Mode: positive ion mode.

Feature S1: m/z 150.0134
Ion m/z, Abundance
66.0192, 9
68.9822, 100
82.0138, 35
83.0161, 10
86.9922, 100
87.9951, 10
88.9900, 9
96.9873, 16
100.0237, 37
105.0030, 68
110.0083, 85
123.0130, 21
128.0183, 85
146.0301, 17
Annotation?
Probably not a sample metabolite as such: magnesium adduct ion, MgC4H7O3Na+. (p = 0.57). Retention 16 s.

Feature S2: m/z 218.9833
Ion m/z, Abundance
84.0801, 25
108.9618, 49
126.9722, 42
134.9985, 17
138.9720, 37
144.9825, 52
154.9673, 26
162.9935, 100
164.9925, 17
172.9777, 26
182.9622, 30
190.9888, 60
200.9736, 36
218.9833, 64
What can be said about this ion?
Reads as inorganic or metal-containing ion. (p = 0.80). Retention 18 s.

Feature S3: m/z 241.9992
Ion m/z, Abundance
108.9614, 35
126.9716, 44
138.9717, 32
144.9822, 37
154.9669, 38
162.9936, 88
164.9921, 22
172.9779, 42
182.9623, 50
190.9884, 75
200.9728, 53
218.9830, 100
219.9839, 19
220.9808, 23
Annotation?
Reads as inorganic or metal-containing ion. (p = 0.80). Retention 19 s.

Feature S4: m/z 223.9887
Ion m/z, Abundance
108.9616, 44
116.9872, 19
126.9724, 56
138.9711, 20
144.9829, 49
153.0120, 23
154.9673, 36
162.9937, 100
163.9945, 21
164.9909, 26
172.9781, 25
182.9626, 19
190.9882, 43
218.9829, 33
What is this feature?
Reads as inorganic or metal-containing ion. (p = 0.80). Retention 19 s.

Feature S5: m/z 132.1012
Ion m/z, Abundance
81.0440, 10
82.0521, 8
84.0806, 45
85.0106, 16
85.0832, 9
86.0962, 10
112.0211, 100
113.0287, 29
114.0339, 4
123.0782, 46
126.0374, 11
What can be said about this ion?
C6H14NO2+; most likely C6H13NO2 as [M+H]+. No structure assigned. Some main peaks are unassigned, so the spectrum may be mixed. Retention 21 s.

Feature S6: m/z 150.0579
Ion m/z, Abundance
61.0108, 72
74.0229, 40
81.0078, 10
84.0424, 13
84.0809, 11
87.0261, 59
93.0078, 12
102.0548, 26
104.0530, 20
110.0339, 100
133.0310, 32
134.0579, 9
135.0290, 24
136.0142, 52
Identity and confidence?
The ion is C5H12NO2S+. (p = 1.00). Retention 25 s.
Assigned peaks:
  61.0108 = C2H5S+ loss of C3H7NO2
  74.0229 = C2H4NO2+ loss of C3H8S
  84.0424 = C4H6NO+ loss of CH6OS
  84.0809 = C5H10N+ loss of H2O2S
  87.0261 = C4H7S+ loss of CH5NO2
  102.0548 = C4H8NO2+ loss of CH4S
  104.0530 = C4H10NS+ loss of CH2O2
  133.0310 = C5H9O2S+ loss of NH3

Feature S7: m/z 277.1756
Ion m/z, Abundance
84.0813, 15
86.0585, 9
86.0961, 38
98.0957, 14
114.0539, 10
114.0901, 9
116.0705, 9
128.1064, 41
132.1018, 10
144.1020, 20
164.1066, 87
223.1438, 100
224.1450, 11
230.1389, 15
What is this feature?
C12H25N2O5+; most likely C12H24N2O5 as [M+H]+. No structure assigned. (p = 0.86). Retention 26 s.
Assigned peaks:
  84.0813 = C5H10N+ loss of C7H15NO5
  86.0585 = C4H8NO+ loss of C8H17NO4
  86.0961 = C5H12N+ loss of C7H13NO5
  98.0957 = C6H12N+ loss of C6H13NO5
  114.0539 = C5H8NO2+ loss of C7H17NO3
  114.0901 = C6H12NO+ loss of C6H13NO4
  116.0705 = C5H10NO2+ loss of C7H15NO3
  128.1064 = C7H14NO+ loss of C5H11NO4
  132.1018 = C6H14NO2+ loss of C6H11NO3
  144.1020 = C7H14NO2+ loss of C5H11NO3
  164.1066 = C10H14NO+ loss of C2H11NO4
  223.1438 = C12H19N2O2+ loss of 3 H2O
  230.1389 = C11H20NO4+ loss of CH5NO
Candidates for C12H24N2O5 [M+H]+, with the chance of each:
  CC(=O)NCCCCCNCC(=O)C(O)C(O)CO (in silico): 14%
  CC(=O)NCCCCCNCC1(O)OCC(O)C1O (in silico): 4%
  CC(=O)NCCCCCNCC1OC(O)C(O)C1O (in silico): 3%
  not listed: 79%

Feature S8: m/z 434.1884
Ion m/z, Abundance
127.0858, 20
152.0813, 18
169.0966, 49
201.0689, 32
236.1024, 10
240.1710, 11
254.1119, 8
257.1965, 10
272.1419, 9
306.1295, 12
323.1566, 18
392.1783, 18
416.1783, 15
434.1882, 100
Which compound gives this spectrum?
C17H32N5O4S2+; most likely C17H31N5O4S2 as [M+H]+. No structure assigned. This scan alone may not settle the call. (p = 0.81). Retention 32 s.
Assigned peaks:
  127.0858 = C6H11N2O+
  152.0813 = C7H10N3O+
  169.0966 = C8H13N2O2+
  236.1024 = C11H14N3O3+ loss of C6H18N2OS2
  240.1710 = C12H22N3O2+ loss of C5H10N2O2S2
  257.1965 = C12H25N4O2+ loss of C5H7NO2S2
  272.1419 = C12H22N3O2S+ loss of C5H10N2O2S
  323.1566 = C12H27N4O2S2+ loss of C5H5NO2
  392.1783 = C15H30N5O3S2+ loss of C2H2O
  416.1783 = C17H30N5O3S2+ loss of H2O
  434.1882 = precursor

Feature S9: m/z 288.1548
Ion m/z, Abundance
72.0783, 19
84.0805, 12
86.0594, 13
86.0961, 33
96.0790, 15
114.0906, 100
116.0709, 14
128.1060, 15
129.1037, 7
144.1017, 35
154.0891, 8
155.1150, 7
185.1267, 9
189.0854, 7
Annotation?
Ion formula probably C12H22N3O5+. (p = 0.54). Retention 32 s.
Assigned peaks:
  84.0805 = C5H10N+
  86.0594 = C4H8NO+
  86.0961 = C5H12N+
  96.0790 = C6H10N+ loss of C6H12N2O5
  114.0906 = C6H12NO+ loss of C6H10N2O4
  116.0709 = C5H10NO2+ loss of C7H12N2O3
  128.1060 = C7H14NO+ loss of C5H8N2O4
  144.1017 = C7H14NO2+ loss of C5H8N2O3
  185.1267 = C9H17N2O2+ loss of C3H5NO3
  189.0854 = C7H13N2O4+ loss of C5H9NO
Candidates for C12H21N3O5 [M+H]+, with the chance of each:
  2-(6-acetamidohexanoylamino)-4-amino-4-oxobutanoic acid, CC(=O)NCCCCCC(=O)NC(CC(N)=O)C(=O)O: 11%
  3-(6-acetamidohexanoylamino)-4-amino-4-oxobutanoic acid, CC(=O)NCCCCCC(=O)NC(CC(=O)O)C(N)=O: 7%
  not listed: 82%

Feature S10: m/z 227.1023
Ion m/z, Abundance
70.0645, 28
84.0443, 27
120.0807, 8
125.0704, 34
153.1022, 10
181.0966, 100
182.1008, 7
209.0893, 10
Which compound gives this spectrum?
[M+H]+ of C10H14N2O4; a weak lead is Cyclo(Pro-Glu), O=C(O)CCC1NC(=O)C2CCCN2C1=O or something close to it. Likely class: Carboxylic acids and derivatives. (p = 0.52). Retention 35 s.
Assigned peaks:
  70.0645 = C4H8N+ loss of C6H7NO4
  84.0443 = C4H6NO+ loss of C6H9NO3
  120.0807 = C8H10N+ loss of C2H5NO4
  125.0704 = C6H9N2O+ loss of C4H6O3
  153.1022 = C8H13N2O+ loss of C2H2O3
  181.0966 = C9H13N2O2+ loss of CH2O2
  209.0893 = C10H13N2O3+ loss of H2O
Candidates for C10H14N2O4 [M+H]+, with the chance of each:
  Cyclo(Pro-Glu), O=C(O)CCC1NC(=O)C2CCCN2C1=O: 52%
  CC(C(=O)O)N1CC(=O)N2CCCC2C1=O: 4%
  not listed: 44%

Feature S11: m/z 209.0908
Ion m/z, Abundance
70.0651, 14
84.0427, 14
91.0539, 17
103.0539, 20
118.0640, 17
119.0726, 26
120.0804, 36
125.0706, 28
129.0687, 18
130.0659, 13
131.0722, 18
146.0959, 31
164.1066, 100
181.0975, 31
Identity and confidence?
C10H13N2O3+; most likely C10H12N2O3 as [M+H]+. No structure assigned. This scan alone may not settle the call. (p = 0.70). Retention 36 s.
Assigned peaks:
  70.0651 = C4H8N+ loss of C6H5NO3
  84.0427 = C4H6NO+ loss of C6H7NO2
  91.0539 = C7H7+ loss of C3H6N2O3
  103.0539 = C8H7+ loss of C2H6N2O3
  118.0640 = C8H8N+ loss of C2H5NO3
  120.0804 = C8H10N+ loss of C2H3NO3
  125.0706 = C6H9N2O+ loss of C4H4O2
  130.0659 = C9H8N+ loss of CH5NO3
  181.0975 = C9H13N2O2+ loss of CO

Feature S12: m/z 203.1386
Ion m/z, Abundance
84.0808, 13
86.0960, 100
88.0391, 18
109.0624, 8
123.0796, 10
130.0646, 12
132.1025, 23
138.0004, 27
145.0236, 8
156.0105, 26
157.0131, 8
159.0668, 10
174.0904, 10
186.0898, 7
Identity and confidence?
C9H19N2O3+; most likely C9H18N2O3 as [M+H]+. No structure assigned. Likely class: Carboxylic acids and derivatives. (p = 0.76). Retention 40 s.
Assigned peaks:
  84.0808 = C5H10N+ loss of C4H9NO3
  86.0960 = C5H12N+ loss of C4H7NO3
  88.0391 = C3H6NO2+ loss of C6H13NO
  123.0796 = C8H11O+ loss of CH8N2O2
  132.1025 = C6H14NO2+ loss of C3H5NO
Candidates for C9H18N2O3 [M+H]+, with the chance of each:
  Ala-Ile, CCC(C)C(NC(=O)C(C)N)C(=O)O: 9%
  Leu-ala, CC(C)CC(N)C(=O)NC(C)C(=O)O: 8%
  Ala-Leu, CC(C)CC(NC(=O)C(C)N)C(=O)O: 4%
  not listed: 79%

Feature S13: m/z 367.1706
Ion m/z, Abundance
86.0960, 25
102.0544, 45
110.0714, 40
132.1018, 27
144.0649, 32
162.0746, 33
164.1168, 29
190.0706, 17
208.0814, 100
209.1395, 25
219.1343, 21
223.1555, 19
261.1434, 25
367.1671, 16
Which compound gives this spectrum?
Ion formula probably C14H27N2O9+. (p = 0.65). Retention 45 s.
Assigned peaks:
  86.0960 = C5H12N+
  102.0544 = C4H8NO2+
  132.1018 = C6H14NO2+
  144.0649 = C6H10NO3+
  162.0746 = C6H12NO4+
  190.0706 = C7H12NO5+ loss of C7H15NO4
  208.0814 = C7H14NO6+ loss of C7H13NO3
  209.1395 = C9H21O5+ loss of C5H6N2O4
  219.1343 = C9H19N2O4+ loss of C5H8O5
  261.1434 = C11H21N2O5+ loss of C3H6O4
  367.1671 = precursor

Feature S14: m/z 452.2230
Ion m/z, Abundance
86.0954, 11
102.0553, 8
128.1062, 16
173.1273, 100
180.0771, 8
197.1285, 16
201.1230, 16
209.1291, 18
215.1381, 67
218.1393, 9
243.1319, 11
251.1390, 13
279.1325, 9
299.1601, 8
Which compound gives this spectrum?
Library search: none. No confident formula. Fragments with one fitting formula: 102.0553 C4H8NO2+, 86.0954 C5H12N+. Retention 48 s.

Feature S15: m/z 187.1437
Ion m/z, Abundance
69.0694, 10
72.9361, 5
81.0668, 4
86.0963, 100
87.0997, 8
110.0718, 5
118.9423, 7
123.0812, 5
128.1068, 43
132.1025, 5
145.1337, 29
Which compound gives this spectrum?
Tentatively N-(5-acetamidopentyl)acetamide, CC(=O)NCCCCCNC(C)=O (C9H18N2O2, [M+H]+). (p = 0.50). Retention 49 s.
Assigned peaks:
  69.0694 = C5H9+ loss of C4H10N2O2
  86.0963 = C5H12N+ loss of C4H7NO2
  123.0812 = C8H11O+ loss of CH8N2O
  128.1068 = C7H14NO+ loss of C2H5NO
  132.1025 = C6H14NO2+ loss of C3H5N
  145.1337 = C7H17N2O+ loss of C2H2O
Candidates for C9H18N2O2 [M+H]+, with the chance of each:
  N-(5-acetamidopentyl)acetamide, CC(=O)NCCCCCNC(C)=O: 50%
  not listed: 50%

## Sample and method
Organism: Homo sapiens
Instrument: maXis
This injection: extract: 90% ethanol, resuspended in 50% methanol; material: feces (swab extract); method: C18 RP-UHPLC, positive ESI, Bruker maXis Impact HD
Project: feeding study
Tags: human, fecal, swab wash test
